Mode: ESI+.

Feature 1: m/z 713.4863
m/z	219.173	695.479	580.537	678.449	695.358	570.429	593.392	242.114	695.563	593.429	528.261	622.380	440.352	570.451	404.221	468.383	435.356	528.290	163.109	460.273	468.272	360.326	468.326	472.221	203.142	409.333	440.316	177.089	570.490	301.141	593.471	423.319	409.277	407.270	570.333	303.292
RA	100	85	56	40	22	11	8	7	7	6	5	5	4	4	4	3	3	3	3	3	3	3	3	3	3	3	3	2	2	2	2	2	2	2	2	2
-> Neutral losses: H2O to 695.479, H2O + NH3 to 678.449. No confident formula. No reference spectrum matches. Retention 242 s.

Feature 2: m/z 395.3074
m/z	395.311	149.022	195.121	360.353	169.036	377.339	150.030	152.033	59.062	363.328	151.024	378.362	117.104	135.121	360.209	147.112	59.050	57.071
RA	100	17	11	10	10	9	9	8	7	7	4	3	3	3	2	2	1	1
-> Low-mass fragments fit 59.050 C3H7O+, 57.071 C4H9+. No confident formula. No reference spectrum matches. Retention 246 s.

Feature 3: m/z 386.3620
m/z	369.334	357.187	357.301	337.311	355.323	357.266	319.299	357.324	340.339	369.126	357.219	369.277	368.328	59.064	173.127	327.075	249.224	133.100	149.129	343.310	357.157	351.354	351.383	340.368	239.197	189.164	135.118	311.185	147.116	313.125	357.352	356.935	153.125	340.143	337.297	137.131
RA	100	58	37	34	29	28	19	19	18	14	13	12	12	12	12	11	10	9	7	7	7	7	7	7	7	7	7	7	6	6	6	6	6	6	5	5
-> Likely formula C23H44O3 ([M+NH4]+, ion C23H48NO3+). Retention 249 s.

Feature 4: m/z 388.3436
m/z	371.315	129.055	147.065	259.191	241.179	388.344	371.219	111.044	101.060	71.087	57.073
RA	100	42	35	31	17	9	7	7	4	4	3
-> [M+NH4]+ of C22H42O4; probably Di(2-ethylhexyl) adipate, CCCCC(CC)COC(=O)CCCCC(=O)OCC(CC)CCCC or a near isomer. Likely class: Fatty Acyls. Confidence 0.74. Retention 251 s.
Possible structures for C22H42O4 [M+NH4]+ (probability): 42% Di(2-ethylhexyl) adipate, CCCCC(CC)COC(=O)CCCCC(=O)OCC(CC)CCCC | 7% Dioctyl adipate, CCCCCCCCOC(=O)CCCCC(=O)OCCCCCCCC | 51% none of these
Peak formulas, by exact mass: 111.044: C6H7O2+ | 129.055: C6H9O3+ | 147.065: C6H11O4+ | 259.191: C14H27O4+ | 371.315: C22H43O4+ (NH3 lost) | 388.344: C22H46NO4+ precursor

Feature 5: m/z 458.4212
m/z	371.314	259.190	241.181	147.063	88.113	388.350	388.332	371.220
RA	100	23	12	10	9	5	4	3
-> Likely formula C27H52O4 ([M+NH4]+, ion C27H56NO4+). Likely class: Fatty Acyls. Confidence 0.72. Retention 251 s.
Possible structures for C27H52O4 [M+NH4]+ (probability): 6% 1-O-hexadecyl 6-O-pentan-2-yl hexanedioate, CCCCCCCCCCCCCCCCOC(=O)CCCCC(=O)OC(C)CCC | 4% 1-O-hexadecyl 6-O-pentan-3-yl hexanedioate, CCCCCCCCCCCCCCCCOC(=O)CCCCC(=O)OC(CC)CC | 90% none of these
Peak formulas, by exact mass: 241.181: C14H25O3+ | 259.190: C14H27O4+ | 371.314: C22H43O4+ (C5H13N lost)

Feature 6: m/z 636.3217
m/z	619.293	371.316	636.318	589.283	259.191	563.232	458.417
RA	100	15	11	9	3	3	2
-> Tentative formulas, best first: C33H50NO9S+, score 0.13. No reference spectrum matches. Retention 252 s.

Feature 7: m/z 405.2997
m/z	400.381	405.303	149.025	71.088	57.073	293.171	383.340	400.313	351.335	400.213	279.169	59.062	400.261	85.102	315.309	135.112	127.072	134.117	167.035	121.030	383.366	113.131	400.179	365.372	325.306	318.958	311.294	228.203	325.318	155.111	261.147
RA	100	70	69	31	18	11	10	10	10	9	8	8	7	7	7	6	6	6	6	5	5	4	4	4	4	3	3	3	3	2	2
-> Likely formula C25H40O4 ([M+H]+, ion C25H41O4+). Much of the strong signal is not assigned to this ion. Retention 259 s.

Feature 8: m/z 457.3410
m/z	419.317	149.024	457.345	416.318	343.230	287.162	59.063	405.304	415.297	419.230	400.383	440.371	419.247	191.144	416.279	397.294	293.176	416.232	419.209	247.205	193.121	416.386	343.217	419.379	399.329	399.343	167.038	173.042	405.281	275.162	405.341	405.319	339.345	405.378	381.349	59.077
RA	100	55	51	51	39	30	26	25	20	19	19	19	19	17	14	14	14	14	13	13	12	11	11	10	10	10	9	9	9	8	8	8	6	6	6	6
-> Tentative composition C28H45N2O3+. This ion alone may not settle the call. Retention 259 s.

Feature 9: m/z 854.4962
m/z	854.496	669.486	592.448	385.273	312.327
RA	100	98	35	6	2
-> Tentative composition C48H73NO10P+. Retention 263 s.

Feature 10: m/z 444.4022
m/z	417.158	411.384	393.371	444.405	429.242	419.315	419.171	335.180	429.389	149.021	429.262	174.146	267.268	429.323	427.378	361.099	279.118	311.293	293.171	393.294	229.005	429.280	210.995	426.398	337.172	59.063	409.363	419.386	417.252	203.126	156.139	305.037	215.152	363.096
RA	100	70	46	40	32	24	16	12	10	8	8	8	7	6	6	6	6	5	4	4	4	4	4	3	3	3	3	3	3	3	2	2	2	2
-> Tentative composition C26H54NO4+. A better scan would help confirm this. Much of the strong signal is not assigned to this ion. Retention 272 s.

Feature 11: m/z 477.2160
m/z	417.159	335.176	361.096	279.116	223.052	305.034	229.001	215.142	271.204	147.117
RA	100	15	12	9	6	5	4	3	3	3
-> Tentative formulas, best first: C31H29N2O3+, score 0.16. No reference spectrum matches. Retention 277 s.

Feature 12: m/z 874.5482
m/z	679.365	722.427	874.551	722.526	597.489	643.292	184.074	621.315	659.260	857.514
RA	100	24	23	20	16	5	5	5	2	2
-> Tentative composition C45H81NO13P+. A better scan would help confirm this. Retention 294 s.

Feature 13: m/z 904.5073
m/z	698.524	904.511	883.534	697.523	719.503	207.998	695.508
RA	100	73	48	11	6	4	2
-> Tentative composition C50H76NNaO10P+. This ion alone may not settle the call. Retention 294 s.

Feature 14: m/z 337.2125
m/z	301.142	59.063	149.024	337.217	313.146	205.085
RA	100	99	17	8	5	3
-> Likely metal adduct ion. Confidence 0.54. Retention 298 s.

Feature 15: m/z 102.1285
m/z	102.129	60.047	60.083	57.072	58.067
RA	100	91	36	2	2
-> Tentative composition C6H16N+. Retention 300 s.

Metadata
Source: Mus musculus
This injection: time: 1 year old; genotype: ABCA1/ABCG1 double knockout, RPE specific (Tyrosinase Cre); method: QTOF positive mode; material: retinal tissue; sex: male
Dataset: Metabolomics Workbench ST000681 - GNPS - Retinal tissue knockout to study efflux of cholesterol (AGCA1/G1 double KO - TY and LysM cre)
